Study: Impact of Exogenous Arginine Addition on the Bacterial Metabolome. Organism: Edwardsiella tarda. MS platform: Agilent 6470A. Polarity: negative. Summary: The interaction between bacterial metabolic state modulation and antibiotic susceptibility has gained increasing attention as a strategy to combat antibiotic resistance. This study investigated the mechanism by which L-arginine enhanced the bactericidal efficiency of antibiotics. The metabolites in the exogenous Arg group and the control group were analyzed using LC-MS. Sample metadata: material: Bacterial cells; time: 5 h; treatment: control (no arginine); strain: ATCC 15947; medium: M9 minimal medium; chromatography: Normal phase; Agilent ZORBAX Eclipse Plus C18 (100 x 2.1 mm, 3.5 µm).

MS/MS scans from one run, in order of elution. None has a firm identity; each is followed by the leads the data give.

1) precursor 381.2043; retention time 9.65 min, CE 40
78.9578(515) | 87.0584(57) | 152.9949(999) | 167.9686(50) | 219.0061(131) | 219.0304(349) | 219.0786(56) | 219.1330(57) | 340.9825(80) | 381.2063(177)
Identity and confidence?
Peaks explained: 152.9949 C3H6O5P-, 78.9578 O3P-. Probably LPA 14:0, C17H35O7P, as [M-H]-.

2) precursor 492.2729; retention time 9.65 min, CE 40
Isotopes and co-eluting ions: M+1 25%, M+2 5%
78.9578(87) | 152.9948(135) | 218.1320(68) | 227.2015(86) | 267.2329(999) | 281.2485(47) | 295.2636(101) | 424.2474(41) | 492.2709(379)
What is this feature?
Assigned ions: 295.2636 C19H35O2-, 267.2329 C17H31O2-, 152.9948 C3H6O5P-, 78.9578 O3P-. Tentatively CCCCCCC=CCCCCCCCC(=O)OCC(O)COP(=O)(O)OCCNC(C)=O or a related isomer (C23H44NO8P, [M-H]-).

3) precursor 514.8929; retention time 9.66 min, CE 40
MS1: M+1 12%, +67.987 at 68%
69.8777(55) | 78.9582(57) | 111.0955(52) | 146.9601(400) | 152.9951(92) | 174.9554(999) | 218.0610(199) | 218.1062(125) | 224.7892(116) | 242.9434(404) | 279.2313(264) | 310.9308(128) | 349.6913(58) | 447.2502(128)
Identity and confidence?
Reads as inorganic or metal-containing ion.

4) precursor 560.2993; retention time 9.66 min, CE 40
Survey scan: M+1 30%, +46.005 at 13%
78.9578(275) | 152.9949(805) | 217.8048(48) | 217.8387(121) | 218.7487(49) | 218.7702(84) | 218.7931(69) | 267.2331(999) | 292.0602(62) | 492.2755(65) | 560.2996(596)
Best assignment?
Main product ions: 267.2331 C17H31O2-, 152.9949 C3H6O5P-. C27H47NO9P-; most likely C27H48NO9P as [M-H]-. No structure assigned.

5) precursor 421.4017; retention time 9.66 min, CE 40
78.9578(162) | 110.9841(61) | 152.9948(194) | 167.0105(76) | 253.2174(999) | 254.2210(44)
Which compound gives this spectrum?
C28H53O2-; most likely C28H54O2 as [M-H]-. No structure assigned. Class: Fatty Acyls. The spectrum may be mixed.
Structure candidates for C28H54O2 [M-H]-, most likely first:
  dodecyl hexadec-11-enoate, CCCCC=CCCCCCCCCCC(=O)OCCCCCCCCCCCC: 30%
  none of these: 70%

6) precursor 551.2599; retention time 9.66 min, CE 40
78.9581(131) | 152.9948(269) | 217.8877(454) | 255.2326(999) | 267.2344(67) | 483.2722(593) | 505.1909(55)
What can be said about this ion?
A weak lead: LPG 16:0, C22H45O9P, [M-H+HCOONa]-. Another ion of the same compound would help confirm this. The spectrum may be mixed.

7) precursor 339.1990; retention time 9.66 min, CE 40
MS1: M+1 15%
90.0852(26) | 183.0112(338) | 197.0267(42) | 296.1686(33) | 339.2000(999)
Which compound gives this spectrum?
Fragments: 197.0267 C9H9O3S-, 183.0112 C8H7O3S-. Best ion formula, uncertain: C19H31O3S-.
Structure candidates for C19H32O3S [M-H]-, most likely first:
  4-tridecan-3-ylbenzenesulfonic acid, CCCCCCCCCCC(CC)c1ccc(S(=O)(=O)O)cc1: 17%
  none of these: 83%

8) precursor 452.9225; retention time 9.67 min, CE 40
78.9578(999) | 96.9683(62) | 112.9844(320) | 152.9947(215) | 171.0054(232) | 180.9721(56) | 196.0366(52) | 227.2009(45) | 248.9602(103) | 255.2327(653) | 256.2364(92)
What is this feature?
Reads as inorganic or metal-containing ion. This scan alone may not settle the call. The spectrum may be mixed.

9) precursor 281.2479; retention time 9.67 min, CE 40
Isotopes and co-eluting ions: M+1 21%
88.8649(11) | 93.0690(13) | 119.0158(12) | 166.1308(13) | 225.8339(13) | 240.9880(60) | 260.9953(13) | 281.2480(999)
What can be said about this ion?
Best ion formula, uncertain: C18H33O2-. Possibly formed in the source.

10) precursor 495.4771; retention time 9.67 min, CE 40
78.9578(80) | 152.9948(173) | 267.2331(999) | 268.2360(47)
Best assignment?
Ranked ion formulas (unconfirmed): C32H63O3- (39% of fragment height). Top candidate: [M-H]- of C32H64O3. The spectrum may be mixed.

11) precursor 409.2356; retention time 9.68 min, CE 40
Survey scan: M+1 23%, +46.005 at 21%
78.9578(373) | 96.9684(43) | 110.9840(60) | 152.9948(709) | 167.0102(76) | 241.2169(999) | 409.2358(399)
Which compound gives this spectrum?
C19H38O7P-; most likely C19H39O7P as [M-H]-. No structure assigned. Class: Glycerophospholipids.
Structure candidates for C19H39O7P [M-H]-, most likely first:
  CCCCCCCCCCCCCCC(=O)OCC(O)COP(=O)(O)OC (in silico): 12%
  CCC(C)CCCCCCCCCCC(=O)OCC(O)COP(=O)(O)OC (in silico): 5%
  none of these: 83%

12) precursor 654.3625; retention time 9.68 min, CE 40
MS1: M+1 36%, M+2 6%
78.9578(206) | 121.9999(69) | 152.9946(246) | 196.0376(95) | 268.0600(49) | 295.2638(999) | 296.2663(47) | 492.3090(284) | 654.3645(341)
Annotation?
Ranked ion formulas (unconfirmed): C30H57NO12P- (92% of fragment height). Top candidate: [M-H]- of C30H58NO12P. Assuming C30H57NO12P-: fragments: 492.3090 C24H47NO7P-, 295.2638 C19H35O2-, 152.9946 C3H6O5P-, 78.9578 O3P-. Neutral losses: C6H10O5 to 492.3090.

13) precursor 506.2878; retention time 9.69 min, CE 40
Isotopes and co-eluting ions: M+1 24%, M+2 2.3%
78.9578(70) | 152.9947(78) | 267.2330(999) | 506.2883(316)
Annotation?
Fragments: 267.2330 C17H31O2-, 152.9947 C3H6O5P-. C24H45NO8P-; most likely C24H46NO8P as [M-H]-. No structure assigned. Class: Glycerophospholipids.
Structure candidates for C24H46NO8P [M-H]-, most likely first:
  CCCCCCCC=CCCCCCCCC(=O)OCC(O)COP(=O)(O)OCCNC(C)=O: 30%
  CCCCCCCC=CCCCCCCCC(=O)NCCOP(=O)(O)OCC(O)COC(C)=O: 3%
  none of these: 67%

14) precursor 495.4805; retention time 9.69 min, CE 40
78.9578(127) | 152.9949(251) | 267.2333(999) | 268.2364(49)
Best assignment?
Ranked ion formulas (unconfirmed): C32H63O3- (35% of fragment height). The spectrum may be mixed.

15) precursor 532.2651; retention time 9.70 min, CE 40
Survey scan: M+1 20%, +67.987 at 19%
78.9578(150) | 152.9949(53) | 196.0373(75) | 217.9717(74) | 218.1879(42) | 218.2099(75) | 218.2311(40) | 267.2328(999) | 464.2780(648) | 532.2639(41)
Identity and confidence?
Best ion formula, uncertain: C25H43NO9P-. Another ion of the same compound would help confirm this.

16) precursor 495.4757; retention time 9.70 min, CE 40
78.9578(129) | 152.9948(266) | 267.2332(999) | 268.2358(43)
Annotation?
Ranked ion formulas (unconfirmed): C32H63O3- (34% of fragment height). Top candidate: [M-H]- of C32H64O3. The spectrum may be mixed.

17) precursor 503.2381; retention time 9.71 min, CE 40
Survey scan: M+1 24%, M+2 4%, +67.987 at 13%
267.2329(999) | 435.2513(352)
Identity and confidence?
Probably LPA 18:1, C21H41O7P, as [M-H+HCOONa]-. Another ion of the same compound would help confirm this.

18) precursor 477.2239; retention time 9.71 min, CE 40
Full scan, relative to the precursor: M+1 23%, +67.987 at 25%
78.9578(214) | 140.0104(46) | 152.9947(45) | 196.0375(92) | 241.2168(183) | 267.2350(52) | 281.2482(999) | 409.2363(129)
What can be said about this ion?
A weak lead: LPG 14:0, C20H41O9P, [M+Na-2H]-. Another ion of the same compound would help confirm this.

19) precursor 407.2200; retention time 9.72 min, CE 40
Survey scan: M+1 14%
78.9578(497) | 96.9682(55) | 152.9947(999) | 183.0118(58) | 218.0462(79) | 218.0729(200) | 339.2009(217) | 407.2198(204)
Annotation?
A weak lead: LPA 16:1, C19H37O7P, [M-H]-.

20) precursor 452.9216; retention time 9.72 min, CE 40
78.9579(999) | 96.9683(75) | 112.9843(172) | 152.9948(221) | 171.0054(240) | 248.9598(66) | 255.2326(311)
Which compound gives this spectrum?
Reads as inorganic or metal-containing ion. This scan alone may not settle the call. The spectrum may be mixed.

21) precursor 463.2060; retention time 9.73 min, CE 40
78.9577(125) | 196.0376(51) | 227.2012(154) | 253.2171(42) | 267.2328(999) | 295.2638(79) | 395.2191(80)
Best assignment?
C19H37NaO9P-; most likely C18H37O7P as [M-H+HCOONa]-. No structure assigned. Class: Glycerophospholipids. Another ion of the same compound would help confirm this. The spectrum may be mixed.

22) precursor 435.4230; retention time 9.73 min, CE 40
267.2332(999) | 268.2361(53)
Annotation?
Ranked ion formulas (unconfirmed): C29H55O2- (48% of fragment height). Top candidate: [M-H]- of C29H56O2. The spectrum may be mixed.

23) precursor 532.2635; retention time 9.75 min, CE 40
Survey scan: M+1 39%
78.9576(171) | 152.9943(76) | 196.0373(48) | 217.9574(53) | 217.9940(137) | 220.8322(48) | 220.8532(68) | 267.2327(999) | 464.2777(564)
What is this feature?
Best ion formula, uncertain: C25H43NO9P-. Another ion of the same compound would help confirm this.

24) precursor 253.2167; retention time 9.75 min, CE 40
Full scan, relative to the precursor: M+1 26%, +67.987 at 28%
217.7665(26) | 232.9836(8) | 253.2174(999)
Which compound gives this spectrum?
Best ion formula, uncertain: C16H29O2-. Possibly formed in the source.

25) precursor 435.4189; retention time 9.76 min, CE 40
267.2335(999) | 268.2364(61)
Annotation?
Ranked ion formulas (unconfirmed): C29H55O2- (51% of fragment height). Top candidate: [M-H]- of C29H56O2. The spectrum may be mixed.

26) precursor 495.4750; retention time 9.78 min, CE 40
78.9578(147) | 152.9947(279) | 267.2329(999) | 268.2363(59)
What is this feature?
Ranked ion formulas (unconfirmed): C32H63O3- (37% of fragment height). Top candidate: [M-H]- of C32H64O3. The spectrum may be mixed.

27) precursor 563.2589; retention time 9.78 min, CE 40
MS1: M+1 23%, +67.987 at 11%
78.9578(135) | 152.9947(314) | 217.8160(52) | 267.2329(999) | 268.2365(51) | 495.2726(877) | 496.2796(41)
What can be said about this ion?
Probably LPG 17:1, C23H45O9P, as [M-H+HCOONa]-. Another ion of the same compound would help confirm this.

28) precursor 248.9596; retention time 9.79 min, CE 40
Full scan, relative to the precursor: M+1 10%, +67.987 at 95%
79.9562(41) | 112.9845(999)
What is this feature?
Best ion formula, uncertain: C10H2O6P-. Possibly formed in the source. Some main peaks are unassigned, so the spectrum may be mixed.

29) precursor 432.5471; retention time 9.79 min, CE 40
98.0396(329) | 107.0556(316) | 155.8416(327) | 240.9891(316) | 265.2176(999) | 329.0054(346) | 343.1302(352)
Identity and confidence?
Reads as inorganic or metal-containing ion. This scan alone may not settle the call.
